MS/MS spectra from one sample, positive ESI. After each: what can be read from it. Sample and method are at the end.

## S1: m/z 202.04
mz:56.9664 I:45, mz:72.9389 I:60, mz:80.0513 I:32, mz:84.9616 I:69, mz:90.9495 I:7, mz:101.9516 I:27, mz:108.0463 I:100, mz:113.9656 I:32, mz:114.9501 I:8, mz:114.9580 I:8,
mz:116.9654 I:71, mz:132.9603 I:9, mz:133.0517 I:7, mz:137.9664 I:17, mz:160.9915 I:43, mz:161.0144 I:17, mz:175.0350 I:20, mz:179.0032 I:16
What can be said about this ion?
Likely inorganic or metal-containing ion. (p = 0.80). Observed at 0.3 min.

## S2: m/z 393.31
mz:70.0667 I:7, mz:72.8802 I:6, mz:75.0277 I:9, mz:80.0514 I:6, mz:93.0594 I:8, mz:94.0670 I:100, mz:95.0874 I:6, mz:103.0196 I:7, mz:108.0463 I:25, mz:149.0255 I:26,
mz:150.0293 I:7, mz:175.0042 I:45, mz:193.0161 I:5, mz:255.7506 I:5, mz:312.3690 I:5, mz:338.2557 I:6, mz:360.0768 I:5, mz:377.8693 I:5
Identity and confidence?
Likely siloxane background ion. This scan alone may not settle the call. (p = 0.93). Observed at 0.7 min.

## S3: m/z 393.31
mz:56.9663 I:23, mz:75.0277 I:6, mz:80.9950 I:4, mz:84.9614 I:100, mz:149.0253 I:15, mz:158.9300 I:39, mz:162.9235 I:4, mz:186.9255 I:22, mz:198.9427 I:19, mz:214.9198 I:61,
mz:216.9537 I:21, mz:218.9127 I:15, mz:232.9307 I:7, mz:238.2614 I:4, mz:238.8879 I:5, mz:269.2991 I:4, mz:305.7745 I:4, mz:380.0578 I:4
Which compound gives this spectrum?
Likely siloxane background ion. This scan alone may not settle the call. (p = 0.93). Observed at 1.5 min.

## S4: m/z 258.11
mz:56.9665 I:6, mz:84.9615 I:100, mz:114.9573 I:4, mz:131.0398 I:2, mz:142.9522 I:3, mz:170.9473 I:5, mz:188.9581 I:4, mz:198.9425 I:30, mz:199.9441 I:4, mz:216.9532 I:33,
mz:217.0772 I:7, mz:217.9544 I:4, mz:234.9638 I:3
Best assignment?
Likely inorganic or metal-containing ion. (p = 0.80). Observed at 1.7 min.

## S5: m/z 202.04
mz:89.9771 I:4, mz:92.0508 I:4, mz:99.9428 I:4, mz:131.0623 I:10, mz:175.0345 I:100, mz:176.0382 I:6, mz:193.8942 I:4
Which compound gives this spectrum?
Likely inorganic or metal-containing ion. This scan alone may not settle the call. (p = 0.78). Observed at 3.3 min.

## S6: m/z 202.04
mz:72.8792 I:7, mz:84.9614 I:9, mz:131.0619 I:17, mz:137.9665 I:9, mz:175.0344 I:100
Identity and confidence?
Likely inorganic or metal-containing ion. This scan alone may not settle the call. (p = 0.78). Observed at 5.8 min.

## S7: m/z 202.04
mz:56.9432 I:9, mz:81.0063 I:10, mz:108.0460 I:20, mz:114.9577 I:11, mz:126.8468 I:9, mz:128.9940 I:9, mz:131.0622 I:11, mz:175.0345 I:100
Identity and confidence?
Likely inorganic or metal-containing ion. This scan alone may not settle the call. (p = 0.78). Observed at 7.8 min.

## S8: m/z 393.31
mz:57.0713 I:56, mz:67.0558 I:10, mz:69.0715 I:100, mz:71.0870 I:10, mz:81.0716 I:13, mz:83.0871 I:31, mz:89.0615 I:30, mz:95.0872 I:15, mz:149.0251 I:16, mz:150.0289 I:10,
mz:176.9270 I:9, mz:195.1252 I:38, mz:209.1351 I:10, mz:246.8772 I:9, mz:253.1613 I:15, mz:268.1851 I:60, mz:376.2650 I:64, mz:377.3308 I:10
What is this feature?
Likely siloxane background ion. This scan alone may not settle the call. (p = 0.93). Observed at 13.7 min.

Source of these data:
Listed for the study as a whole: Bacteria, Fungi
Acquired on: Q Exactive Plus
Study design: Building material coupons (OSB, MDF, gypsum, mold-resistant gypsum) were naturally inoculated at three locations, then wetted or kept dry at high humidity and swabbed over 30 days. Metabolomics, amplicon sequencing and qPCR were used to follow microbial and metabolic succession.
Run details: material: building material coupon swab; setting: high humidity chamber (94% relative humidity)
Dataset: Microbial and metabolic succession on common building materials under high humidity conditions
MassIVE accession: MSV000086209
